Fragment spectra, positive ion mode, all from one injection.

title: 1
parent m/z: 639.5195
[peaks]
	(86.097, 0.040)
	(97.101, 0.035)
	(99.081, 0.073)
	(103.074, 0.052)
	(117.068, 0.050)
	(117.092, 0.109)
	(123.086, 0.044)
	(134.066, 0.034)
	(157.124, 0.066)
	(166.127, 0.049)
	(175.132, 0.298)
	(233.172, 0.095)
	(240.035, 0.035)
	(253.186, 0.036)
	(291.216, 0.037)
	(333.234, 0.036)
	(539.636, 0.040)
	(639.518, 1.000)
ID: Small ions: 97.101 C7H13+. No confident formula. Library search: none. Observed at 747 s.

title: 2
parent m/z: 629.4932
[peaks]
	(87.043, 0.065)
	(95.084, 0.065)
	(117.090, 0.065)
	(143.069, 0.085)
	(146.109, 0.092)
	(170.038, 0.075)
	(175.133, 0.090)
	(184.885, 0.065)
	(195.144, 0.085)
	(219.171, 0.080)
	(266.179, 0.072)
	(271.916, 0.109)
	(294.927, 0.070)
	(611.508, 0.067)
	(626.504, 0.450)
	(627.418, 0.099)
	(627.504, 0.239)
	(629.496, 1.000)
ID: Small ions: 143.069 C7H11O3+, 87.043 C4H7O2+. No confident formula. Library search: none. Observed at 748 s.

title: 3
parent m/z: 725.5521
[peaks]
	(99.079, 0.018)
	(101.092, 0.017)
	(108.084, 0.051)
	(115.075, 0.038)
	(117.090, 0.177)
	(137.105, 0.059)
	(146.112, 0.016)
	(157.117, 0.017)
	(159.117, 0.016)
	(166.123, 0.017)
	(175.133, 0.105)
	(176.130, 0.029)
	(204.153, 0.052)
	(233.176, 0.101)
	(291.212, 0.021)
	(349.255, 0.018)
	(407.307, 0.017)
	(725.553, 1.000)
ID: Small ions: 115.075 C6H11O2+. No confident formula. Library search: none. Observed at 745 s.

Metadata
Species named by the depositors: Sediment community
Mass spectrometer: maXis
Material: sediment extract
Extract: methanol
Method: maXis
Dataset: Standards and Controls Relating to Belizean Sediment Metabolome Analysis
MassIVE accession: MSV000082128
